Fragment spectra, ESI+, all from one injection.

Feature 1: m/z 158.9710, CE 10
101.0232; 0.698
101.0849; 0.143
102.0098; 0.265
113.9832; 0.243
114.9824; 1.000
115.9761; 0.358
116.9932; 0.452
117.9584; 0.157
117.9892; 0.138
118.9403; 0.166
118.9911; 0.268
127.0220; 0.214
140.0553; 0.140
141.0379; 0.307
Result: Precursor loses CO2 to 114.9824. Elutes at 1.0 min.

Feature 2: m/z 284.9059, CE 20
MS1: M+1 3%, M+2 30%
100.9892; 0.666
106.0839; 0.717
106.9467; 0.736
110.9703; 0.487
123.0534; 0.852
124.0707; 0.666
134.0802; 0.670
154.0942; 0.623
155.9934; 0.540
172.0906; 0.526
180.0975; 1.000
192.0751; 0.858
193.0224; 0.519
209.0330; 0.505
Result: Not annotated. Elutes at 1.2 min.

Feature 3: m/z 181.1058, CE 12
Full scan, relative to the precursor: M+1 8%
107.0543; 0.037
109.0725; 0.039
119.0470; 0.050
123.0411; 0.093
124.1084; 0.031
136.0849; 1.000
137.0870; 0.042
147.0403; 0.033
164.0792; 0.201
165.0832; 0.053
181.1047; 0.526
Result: Precursor loses NH3 to 164.0792, CH3NO to 136.0849. Fragments with one fitting formula: 136.0849 C7H10N3+. Elutes at 1.2 min.

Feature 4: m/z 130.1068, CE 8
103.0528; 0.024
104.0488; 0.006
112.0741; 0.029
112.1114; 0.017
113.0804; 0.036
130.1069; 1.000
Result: Precursor loses NH3 to 113.0804. Fragments with one fitting formula: 113.0804 C4H9N4+. Elutes at 1.2 min.

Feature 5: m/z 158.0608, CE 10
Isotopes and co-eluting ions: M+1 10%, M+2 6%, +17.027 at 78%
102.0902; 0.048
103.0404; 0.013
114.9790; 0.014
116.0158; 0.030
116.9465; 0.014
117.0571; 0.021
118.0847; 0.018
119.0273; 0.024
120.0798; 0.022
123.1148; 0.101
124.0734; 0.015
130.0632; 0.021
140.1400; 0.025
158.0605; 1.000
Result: Precursor loses H2S to 124.0734. Elutes at 1.3 min.

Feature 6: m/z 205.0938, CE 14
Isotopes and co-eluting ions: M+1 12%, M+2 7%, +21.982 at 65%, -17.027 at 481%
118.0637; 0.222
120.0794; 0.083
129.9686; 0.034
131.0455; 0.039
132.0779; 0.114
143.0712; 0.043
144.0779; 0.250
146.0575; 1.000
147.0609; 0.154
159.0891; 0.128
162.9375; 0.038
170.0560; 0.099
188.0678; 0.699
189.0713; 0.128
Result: Precursor loses NH3 to 188.0678, CH2O2 to 159.0891. Fragments with one fitting formula: 120.0794 C8H10N+, 118.0637 C8H8N+. Elutes at 1.3 min.

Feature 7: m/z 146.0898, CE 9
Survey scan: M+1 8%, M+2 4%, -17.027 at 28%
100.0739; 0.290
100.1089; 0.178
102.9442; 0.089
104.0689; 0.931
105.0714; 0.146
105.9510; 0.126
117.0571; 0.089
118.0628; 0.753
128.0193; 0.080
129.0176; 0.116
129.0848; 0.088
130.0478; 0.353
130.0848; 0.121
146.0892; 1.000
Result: Fragments with one fitting formula: 104.0689 C4H10NO2+. Elutes at 1.4 min.

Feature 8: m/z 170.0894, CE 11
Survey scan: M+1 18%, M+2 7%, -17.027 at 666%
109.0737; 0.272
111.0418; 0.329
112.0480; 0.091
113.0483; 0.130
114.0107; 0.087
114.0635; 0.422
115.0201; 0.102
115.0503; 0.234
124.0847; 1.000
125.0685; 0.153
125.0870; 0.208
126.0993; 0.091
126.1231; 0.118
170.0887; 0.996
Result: Precursor loses CH3NO to 125.0685, CH2O2 to 124.0847. Elutes at 1.4 min.

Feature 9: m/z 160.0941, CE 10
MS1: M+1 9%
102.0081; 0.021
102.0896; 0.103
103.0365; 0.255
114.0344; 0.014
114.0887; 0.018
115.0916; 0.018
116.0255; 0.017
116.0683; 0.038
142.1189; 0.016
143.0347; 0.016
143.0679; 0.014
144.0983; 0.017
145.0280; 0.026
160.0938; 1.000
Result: Best ion formula, uncertain: C10H11N2+. The selected precursor is its M+1 isotope peak. Elutes at 1.4 min.

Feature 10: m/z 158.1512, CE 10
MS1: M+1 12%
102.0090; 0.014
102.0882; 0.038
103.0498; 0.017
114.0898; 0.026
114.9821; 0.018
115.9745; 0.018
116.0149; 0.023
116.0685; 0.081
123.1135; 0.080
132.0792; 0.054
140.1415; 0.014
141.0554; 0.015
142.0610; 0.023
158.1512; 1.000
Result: Precursor loses H2O to 140.1415, H2O + NH3 to 123.1135, C4H8 to 102.0882. Fragments with one fitting formula: 140.1415 C9H18N+. Elutes at 1.5 min.

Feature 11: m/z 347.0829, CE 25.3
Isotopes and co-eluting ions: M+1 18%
194.0540; 0.060
195.0642; 0.050 <C10H11O4+>
222.0515; 1.000 <C11H10O5+•>
223.0576; 0.136
251.0536; 0.938 <C12H11O6+ (loss of C4H4N2O)>
252.0569; 0.055
Result: Tentatively COC(=O)c1c(C)nc(CO)c(C(=O)O)c1-c1ccccc1[N+](=O)[O-] or a related isomer (C16H14N2O7, [M+H]+). Class: Benzene and substituted derivatives. Elutes at 1.7 min.
Possible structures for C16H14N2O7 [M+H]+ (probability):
COC(=O)c1c(C)nc(CO)c(C(=O)O)c1-c1ccccc1[N+](=O)[O-], p=0.35
COC(=O)c1c(C)nc(CO)c(C(=O)O)c1-c1cccc([N+](=O)[O-])c1 (in silico), p=0.04
none of these, p=0.61

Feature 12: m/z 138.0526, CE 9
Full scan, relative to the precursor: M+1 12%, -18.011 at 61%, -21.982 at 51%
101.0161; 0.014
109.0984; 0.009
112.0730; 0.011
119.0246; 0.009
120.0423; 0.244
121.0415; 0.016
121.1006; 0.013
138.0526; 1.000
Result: Precursor loses H2O to 120.0423. Elutes at 1.9 min.

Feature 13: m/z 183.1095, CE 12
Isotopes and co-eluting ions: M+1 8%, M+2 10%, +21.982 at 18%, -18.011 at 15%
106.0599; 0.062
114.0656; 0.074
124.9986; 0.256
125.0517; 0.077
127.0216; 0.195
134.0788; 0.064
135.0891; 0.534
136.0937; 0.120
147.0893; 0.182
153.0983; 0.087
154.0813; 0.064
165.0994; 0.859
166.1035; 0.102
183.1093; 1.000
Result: Precursor loses H2O to 165.0994, CH2O to 153.0983, 2 H2O to 147.0893. Elutes at 2.1 min.

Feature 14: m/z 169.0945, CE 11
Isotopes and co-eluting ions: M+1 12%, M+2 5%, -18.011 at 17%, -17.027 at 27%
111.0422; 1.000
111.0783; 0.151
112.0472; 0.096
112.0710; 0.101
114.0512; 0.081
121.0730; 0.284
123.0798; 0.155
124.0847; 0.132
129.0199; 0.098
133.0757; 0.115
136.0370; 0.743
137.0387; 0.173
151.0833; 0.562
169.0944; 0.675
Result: Precursor loses H2O to 151.0833. Elutes at 2.2 min.

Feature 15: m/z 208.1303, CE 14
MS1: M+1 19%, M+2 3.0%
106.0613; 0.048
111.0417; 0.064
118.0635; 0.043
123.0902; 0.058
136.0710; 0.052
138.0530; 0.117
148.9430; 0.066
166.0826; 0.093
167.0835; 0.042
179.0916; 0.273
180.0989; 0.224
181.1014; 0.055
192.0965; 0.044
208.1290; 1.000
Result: Precursor loses C2H4 to 180.0989, C3H6 to 166.0826. Fragments with one fitting formula: 118.0635 C8H8N+. Elutes at 2.2 min.

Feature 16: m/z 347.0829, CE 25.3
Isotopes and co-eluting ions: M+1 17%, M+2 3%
194.0564; 0.075
195.0656; 0.078
222.0517; 1.000 <C11H10O5+•>
223.0568; 0.267
251.0538; 0.808 <C12H11O6+ (loss of C4H4N2O)>
252.0567; 0.122
283.0834; 0.041
Result: Tentatively COC(=O)c1c(C)nc(CO)c(C(=O)O)c1-c1ccccc1[N+](=O)[O-] or a related isomer (C16H14N2O7, [M+H]+). Class: Benzene and substituted derivatives. Elutes at 2.5 min.
Possible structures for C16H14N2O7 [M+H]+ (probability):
COC(=O)c1c(C)nc(CO)c(C(=O)O)c1-c1ccccc1[N+](=O)[O-], p=0.35
COC(=O)c1c(C)nc(CO)c(C(=O)O)c1-c1cccc([N+](=O)[O-])c1 (in silico), p=0.04
none of these, p=0.61

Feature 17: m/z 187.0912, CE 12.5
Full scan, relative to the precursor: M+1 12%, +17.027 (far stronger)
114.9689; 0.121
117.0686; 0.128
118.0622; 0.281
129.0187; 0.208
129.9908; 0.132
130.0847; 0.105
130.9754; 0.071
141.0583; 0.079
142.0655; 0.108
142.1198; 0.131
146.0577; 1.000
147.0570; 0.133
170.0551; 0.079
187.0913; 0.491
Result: Unknown. Elutes at 2.6 min.

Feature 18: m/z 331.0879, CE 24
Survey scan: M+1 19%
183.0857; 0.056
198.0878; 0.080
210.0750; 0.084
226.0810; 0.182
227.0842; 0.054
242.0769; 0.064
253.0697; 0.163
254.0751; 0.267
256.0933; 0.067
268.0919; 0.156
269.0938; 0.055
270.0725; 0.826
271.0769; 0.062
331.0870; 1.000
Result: Ranked ion formulas (unconfirmed): C14H14F3N2O4+, score 0.09. Elutes at 2.7 min.

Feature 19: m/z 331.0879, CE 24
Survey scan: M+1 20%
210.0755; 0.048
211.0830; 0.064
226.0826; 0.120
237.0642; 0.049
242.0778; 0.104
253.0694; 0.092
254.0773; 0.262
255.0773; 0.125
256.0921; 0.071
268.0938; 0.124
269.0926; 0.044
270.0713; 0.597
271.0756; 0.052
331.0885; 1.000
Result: The ion is C16H15N2O6+. Elutes at 3.1 min.

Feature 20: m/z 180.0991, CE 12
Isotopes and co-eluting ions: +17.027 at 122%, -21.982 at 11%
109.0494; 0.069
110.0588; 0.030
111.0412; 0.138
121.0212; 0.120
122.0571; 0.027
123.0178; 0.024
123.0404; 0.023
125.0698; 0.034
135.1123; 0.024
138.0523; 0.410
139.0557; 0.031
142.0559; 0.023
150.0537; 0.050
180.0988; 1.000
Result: Precursor loses C3H6 to 138.0523. Elutes at 3.2 min.

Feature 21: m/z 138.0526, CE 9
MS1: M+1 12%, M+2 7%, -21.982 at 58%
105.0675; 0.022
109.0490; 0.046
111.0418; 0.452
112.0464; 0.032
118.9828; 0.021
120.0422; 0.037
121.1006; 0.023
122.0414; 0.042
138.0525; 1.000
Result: Precursor loses HCN to 111.0418. Elutes at 3.3 min.

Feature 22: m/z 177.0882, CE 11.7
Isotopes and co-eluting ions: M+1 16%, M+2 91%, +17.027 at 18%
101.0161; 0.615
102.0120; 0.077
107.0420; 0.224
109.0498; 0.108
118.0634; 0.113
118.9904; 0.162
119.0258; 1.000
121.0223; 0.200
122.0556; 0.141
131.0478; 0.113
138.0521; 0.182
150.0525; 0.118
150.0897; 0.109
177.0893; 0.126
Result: Fragments with one fitting formula: 118.0634 C8H8N+. Elutes at 3.3 min.

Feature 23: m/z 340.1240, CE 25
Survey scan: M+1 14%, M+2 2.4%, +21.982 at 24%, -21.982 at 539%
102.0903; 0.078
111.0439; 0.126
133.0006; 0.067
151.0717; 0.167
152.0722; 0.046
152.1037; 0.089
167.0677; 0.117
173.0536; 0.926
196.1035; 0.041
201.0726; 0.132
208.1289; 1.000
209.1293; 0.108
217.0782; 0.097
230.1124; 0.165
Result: Fragments with one fitting formula: 173.0536 C6H9N2O4+, 111.0439 C6H7O2+. Elutes at 3.3 min.

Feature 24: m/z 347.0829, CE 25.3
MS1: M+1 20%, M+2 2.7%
194.0574; 0.052 <C13H8NO+>
195.0637; 0.147 <C10H11O4+>
211.0572; 0.048 <C10H11O5+>
222.0515; 1.000 <C11H10O5+•>
223.0569; 0.220
251.0531; 1.000 <C12H11O6+ (loss of C4H4N2O)>
252.0586; 0.096
Result: Tentatively COC(=O)c1c(C)nc(CO)c(C(=O)O)c1-c1ccccc1[N+](=O)[O-] or a related isomer (C16H14N2O7, [M+H]+). Class: Benzene and substituted derivatives. Elutes at 3.4 min.
Possible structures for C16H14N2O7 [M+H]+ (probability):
COC(=O)c1c(C)nc(CO)c(C(=O)O)c1-c1ccccc1[N+](=O)[O-], p=0.35
COC(=O)c1c(C)nc(CO)c(C(=O)O)c1-c1cccc([N+](=O)[O-])c1 (in silico), p=0.04
none of these, p=0.61

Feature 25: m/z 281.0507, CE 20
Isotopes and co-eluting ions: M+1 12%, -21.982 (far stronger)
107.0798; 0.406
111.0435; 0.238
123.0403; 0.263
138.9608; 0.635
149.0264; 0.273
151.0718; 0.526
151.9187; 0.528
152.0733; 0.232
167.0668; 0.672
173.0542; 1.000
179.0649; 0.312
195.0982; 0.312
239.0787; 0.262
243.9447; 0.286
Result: Fragments with one fitting formula: 173.0542 C6H9N2O4+, 107.0798 C3H11N2O2+. Elutes at 3.5 min.

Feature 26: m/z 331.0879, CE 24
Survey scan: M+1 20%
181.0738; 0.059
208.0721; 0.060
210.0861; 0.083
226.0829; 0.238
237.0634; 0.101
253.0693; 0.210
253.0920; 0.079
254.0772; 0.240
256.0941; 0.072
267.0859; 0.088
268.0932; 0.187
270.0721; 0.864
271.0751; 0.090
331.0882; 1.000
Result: The ion is C16H15N2O6+. Elutes at 3.8 min.

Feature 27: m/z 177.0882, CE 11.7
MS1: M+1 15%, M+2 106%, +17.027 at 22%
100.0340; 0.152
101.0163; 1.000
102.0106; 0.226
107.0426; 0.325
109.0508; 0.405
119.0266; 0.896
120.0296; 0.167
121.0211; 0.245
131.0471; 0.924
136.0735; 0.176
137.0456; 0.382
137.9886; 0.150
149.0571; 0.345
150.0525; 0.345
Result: Precursor loses C2H4 to 149.0571, C2H6O to 131.0471. Elutes at 3.8 min.

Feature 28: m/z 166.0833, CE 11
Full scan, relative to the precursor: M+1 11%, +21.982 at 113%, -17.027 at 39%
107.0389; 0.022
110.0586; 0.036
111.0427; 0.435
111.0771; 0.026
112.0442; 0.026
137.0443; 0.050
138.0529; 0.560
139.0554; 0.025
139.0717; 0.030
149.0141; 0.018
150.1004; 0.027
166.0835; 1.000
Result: Best ion formula, uncertain: C7H13NNaO2+. Another ion of the same compound would help confirm this. Elutes at 4.0 min.

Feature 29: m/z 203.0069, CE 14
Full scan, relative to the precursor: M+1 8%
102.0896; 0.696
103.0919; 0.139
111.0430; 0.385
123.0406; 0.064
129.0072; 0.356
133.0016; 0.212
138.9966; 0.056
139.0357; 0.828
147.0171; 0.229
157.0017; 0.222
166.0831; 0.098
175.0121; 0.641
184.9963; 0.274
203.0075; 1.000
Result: Precursor loses H2O to 184.9963, CO to 175.0121, CH2O2 to 157.0017, C2H2O3 to 129.0072. Elutes at 4.1 min.

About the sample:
Organism or sample type: Homo sapiens
MS platform: Agilent 6550 QTOF
Sample metadata: method: RPLC positive mode; material: follicular fluid; clinical group: unexplained infertility; sample source: Follicular fluid; fertility status: UI
Dataset: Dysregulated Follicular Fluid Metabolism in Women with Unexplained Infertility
